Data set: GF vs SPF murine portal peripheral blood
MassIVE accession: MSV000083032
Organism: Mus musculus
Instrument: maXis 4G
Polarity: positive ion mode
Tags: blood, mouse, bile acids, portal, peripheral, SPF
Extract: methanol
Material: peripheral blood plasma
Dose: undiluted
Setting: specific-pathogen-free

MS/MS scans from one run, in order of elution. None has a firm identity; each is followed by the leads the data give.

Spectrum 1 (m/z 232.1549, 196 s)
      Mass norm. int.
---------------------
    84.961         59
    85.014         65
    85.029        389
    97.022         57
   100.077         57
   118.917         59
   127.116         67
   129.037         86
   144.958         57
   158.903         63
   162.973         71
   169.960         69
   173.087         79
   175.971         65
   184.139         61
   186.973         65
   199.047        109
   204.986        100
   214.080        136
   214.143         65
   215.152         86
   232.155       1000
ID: Tentative composition C11H22NO4+.

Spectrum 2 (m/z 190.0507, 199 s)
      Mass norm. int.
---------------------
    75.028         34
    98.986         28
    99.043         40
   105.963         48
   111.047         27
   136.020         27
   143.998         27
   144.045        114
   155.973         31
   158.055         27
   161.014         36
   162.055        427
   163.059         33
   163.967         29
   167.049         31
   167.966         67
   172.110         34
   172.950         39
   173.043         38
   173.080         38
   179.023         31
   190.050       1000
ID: Likely formula C10H7NO3 ([M+H]+, ion C10H8NO3+). This scan alone may not settle the call. Confidence 0.75.
Peak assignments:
  144.045: C9H6NO+ loss of CH2O2
  162.055: C9H8NO2+ loss of CO
  190.050: C10H8NO3+ precursor

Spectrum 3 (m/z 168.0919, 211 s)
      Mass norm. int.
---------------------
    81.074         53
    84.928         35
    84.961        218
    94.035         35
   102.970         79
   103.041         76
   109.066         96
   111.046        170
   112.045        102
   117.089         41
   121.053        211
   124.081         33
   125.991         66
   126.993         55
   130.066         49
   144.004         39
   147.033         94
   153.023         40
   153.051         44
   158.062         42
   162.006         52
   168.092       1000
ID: Low-mass fragments fit 109.066 C7H9O+. Formula: undetermined. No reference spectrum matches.

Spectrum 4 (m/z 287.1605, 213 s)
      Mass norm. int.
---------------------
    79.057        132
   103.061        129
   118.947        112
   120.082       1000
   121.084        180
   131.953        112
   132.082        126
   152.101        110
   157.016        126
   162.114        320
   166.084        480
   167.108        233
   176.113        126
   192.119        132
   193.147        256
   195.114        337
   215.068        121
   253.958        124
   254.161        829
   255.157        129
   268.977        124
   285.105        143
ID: Low-mass fragments fit 167.108 C10H15O2+, 162.114 C7H16NO3+, 132.082 C9H10N+, 120.082 C8H10N+. Commonly read as 120.082 (phenylalanine immonium), though other structures fit. Formula: undetermined. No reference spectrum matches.

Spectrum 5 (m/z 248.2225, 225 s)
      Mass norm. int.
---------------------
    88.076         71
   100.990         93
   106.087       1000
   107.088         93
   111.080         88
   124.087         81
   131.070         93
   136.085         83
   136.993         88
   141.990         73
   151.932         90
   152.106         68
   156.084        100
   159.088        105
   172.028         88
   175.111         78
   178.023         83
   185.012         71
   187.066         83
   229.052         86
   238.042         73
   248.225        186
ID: Tentative composition C13H30NO3+. Confidence 0.53.
Peak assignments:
  88.076: C4H10NO+ loss of C9H20O2
  106.087: C4H12NO2+ loss of C9H18O
  248.225: C13H30NO3+ precursor

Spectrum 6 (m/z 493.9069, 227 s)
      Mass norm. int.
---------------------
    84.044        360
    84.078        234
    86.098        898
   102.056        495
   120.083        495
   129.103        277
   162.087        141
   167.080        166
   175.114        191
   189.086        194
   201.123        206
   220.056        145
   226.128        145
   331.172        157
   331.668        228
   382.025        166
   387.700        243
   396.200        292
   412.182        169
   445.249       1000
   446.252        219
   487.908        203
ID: Low-mass fragments fit 102.056 C4H8NO2+, 84.044 C4H6NO+. Commonly read as 84.044 (glutamate or glutamine fragment), though other structures fit. Formula: undetermined. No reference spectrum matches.

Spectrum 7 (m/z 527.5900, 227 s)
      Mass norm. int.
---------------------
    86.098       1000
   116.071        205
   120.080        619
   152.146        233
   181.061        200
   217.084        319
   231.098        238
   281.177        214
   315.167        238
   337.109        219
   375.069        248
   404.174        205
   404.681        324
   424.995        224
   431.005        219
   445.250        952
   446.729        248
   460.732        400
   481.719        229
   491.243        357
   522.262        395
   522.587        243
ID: Low-mass fragments fit 116.071 C5H10NO2+, 86.098 C5H12N+. Commonly read as 86.098 (leucine or isoleucine immonium), though other structures fit. Formula: undetermined. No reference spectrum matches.

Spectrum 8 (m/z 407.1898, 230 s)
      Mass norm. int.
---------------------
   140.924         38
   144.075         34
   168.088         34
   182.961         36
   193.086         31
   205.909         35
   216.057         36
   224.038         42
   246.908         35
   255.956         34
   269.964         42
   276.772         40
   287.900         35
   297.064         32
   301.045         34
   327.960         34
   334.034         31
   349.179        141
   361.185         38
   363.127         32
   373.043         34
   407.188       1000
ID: Mass differences fit CH2O2 to 361.185. Formula: undetermined. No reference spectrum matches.

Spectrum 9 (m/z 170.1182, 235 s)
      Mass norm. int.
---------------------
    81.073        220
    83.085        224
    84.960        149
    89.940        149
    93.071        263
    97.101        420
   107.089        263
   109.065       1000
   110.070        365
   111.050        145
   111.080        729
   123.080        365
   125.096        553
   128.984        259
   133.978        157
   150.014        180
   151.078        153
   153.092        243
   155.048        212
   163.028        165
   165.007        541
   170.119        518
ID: Tentative composition C9H16NO2+.

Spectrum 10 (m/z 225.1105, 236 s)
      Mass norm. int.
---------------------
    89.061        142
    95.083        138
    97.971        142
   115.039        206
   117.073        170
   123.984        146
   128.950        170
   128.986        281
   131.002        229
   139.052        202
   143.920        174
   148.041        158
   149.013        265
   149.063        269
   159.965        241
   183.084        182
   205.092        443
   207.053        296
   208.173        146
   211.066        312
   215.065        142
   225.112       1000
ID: Low-mass fragments fit 115.039 C5H7O3+, 89.061 C4H9O2+. Commonly read as 89.061 (polyethylene glycol unit), though other structures fit. Formula: undetermined. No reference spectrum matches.

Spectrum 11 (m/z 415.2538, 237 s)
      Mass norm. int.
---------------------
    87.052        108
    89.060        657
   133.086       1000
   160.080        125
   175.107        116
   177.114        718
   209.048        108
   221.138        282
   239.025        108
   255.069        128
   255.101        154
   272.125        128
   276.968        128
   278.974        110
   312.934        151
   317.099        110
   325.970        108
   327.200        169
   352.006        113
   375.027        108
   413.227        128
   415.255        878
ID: Ion formula C18H39O10+; adduct and structure open.

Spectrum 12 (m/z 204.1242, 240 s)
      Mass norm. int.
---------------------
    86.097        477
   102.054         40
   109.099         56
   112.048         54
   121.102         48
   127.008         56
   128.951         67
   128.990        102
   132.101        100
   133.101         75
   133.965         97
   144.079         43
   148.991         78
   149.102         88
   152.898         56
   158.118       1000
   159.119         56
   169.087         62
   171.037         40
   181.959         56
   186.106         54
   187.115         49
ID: Low-mass fragments fit 133.101 C10H13+, 86.097 C5H12N+. Commonly read as 86.097 (leucine or isoleucine immonium), though other structures fit. Formula: undetermined. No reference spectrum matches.

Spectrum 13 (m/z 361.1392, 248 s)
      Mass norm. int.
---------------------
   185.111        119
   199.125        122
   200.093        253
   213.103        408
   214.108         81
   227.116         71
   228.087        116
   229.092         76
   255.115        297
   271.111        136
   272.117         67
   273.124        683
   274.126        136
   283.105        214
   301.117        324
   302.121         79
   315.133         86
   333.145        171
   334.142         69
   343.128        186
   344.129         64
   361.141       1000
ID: Likely formula C18H20N2O6 ([M+H]+, ion C18H21N2O6+). This scan alone may not settle the call. Confidence 0.90.
Ranked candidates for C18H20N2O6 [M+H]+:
  CC1=C(CCC(=O)O)C(=Cc2[nH]c(C=O)c(C)c2CCC(=O)O)NC1=O (in silico) (8%)
  Cc1c(-c2[nH]c(C=O)c(CCC(=O)O)c2C)[nH]c(C=O)c1CCC(=O)O (in silico) (3%)
  Cc1c(C=O)[nH]c(-c2[nH]c(C=O)c(C)c2CCC(=O)O)c1CCC(=O)O (in silico) (3%)
  none of these (86%)
Peak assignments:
  199.125: C13H15N2+ loss of C5H6O6
  200.093: C9H14NO4+ loss of C9H7NO2
  213.103: C13H13N2O+ loss of C5H8O5
  227.116: C11H17NO4+•
  255.115: C15H15N2O2+ loss of C3H6O4
  273.124: C15H17N2O3+ loss of C3H4O3
  333.145: C17H21N2O5+ loss of CO
  361.141: C18H21N2O6+ precursor

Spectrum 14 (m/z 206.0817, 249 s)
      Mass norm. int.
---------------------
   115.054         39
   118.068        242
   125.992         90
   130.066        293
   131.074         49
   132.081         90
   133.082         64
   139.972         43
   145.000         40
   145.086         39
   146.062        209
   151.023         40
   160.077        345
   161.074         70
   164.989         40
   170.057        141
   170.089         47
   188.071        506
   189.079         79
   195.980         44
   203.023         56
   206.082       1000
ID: Likely Indolelactic acid, O=C(O)C(O)Cc1c[nH]c2ccccc12 (C11H11NO3, [M+H]+). This scan alone may not settle the call. Confidence 0.85.
Ranked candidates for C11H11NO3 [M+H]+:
  Indolelactic acid, O=C(O)C(O)Cc1c[nH]c2ccccc12 (85%)
  none of these (15%)
Peak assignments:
  115.054: C9H7+ loss of C2H5NO3
  130.066: C9H8N+ indolylmethyl (quinolinium)
  132.081: C9H10N+ (piece *Cc1c[nH]c2ccccc12)
  146.062: C9H8NO+ loss of C2H4O2
  160.077: C10H10NO+ loss of CH2O2
  188.071: C11H10NO2+ loss of H2O
  189.079: C11H11NO2+•
  206.082: C11H12NO3+ precursor

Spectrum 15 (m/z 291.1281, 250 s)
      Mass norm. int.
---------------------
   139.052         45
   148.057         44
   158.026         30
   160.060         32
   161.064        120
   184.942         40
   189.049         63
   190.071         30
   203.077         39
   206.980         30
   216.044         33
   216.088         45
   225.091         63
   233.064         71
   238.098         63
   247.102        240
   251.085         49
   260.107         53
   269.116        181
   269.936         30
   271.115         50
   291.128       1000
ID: Formula: undetermined. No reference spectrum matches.

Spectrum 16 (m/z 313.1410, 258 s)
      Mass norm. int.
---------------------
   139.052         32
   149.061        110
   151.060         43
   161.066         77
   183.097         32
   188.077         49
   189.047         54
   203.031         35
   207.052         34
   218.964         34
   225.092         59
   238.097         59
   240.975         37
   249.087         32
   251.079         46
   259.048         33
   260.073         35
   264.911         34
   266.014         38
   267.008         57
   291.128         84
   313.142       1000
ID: Tentative composition C17H22NaO4+.

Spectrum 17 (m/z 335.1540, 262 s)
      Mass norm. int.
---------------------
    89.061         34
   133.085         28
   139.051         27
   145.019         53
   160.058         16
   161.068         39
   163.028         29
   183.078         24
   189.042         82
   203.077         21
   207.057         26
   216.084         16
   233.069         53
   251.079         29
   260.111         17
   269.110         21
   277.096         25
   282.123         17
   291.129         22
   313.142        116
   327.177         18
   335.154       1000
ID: Likely metal adduct ion. Confidence 0.70.

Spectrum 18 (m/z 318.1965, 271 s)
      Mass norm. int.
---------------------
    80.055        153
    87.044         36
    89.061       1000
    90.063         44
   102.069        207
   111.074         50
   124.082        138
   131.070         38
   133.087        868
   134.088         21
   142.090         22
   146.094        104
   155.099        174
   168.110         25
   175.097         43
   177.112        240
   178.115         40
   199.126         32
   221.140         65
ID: Low-mass fragments fit 89.061 C4H9O2+. Commonly read as 89.061 (polyethylene glycol unit), though other structures fit. Formula: undetermined. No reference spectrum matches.

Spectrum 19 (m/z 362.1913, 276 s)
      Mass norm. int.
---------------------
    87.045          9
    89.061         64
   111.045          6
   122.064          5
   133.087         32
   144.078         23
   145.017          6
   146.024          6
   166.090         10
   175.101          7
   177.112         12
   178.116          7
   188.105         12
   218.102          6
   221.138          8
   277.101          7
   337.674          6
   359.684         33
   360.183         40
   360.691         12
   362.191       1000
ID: Low-mass fragments fit 144.078 C5H10N3O2+, 133.087 C6H13O3+, 111.045 C6H7O2+, 89.061 C4H9O2+, 87.045 C4H7O2+. Commonly read as 133.087 (polyethylene glycol unit), 89.061 (polyethylene glycol unit), though other structures fit. Formula: undetermined. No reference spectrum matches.

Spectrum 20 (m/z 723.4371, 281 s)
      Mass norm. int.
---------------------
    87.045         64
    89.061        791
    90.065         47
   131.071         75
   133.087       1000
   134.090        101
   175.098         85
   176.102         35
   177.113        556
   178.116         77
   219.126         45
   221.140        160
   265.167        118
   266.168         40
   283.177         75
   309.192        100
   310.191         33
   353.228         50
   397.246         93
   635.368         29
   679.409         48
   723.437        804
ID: Low-mass fragments fit 133.087 C6H13O3+, 131.071 C6H11O3+, 89.061 C4H9O2+, 87.045 C4H7O2+. Commonly read as 133.087 (polyethylene glycol unit), 89.061 (polyethylene glycol unit), though other structures fit. Formula: undetermined. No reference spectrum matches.

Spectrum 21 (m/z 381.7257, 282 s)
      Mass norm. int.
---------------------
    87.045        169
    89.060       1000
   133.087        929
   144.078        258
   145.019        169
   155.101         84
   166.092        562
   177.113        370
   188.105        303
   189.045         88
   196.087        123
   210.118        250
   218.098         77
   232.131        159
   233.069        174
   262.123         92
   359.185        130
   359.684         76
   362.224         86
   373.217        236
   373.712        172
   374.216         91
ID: Low-mass fragments fit 133.087 C6H13O3+, 89.060 C4H9O2+, 87.045 C4H7O2+. Commonly read as 133.087 (polyethylene glycol unit), 89.060 (polyethylene glycol unit), though other structures fit. Formula: undetermined. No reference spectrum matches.

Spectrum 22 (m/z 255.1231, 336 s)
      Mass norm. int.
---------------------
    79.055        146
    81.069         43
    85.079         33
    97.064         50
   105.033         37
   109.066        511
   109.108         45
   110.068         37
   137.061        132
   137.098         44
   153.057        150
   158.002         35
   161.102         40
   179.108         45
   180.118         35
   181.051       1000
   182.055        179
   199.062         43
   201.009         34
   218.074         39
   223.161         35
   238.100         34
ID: Tentative composition C13H19O5+. Confidence 0.79.
Peak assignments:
  79.055: C6H7+ loss of C7H12O5
  81.069: C6H9+ loss of C7H10O5
  109.066: C7H9O+ loss of C6H10O4
  137.061: C8H9O2+ loss of C5H10O3
  179.108: C11H15O2+ loss of C2H4O3
  181.051: C9H9O4+ loss of C4H10O
  199.062: C9H11O5+ loss of C4H8
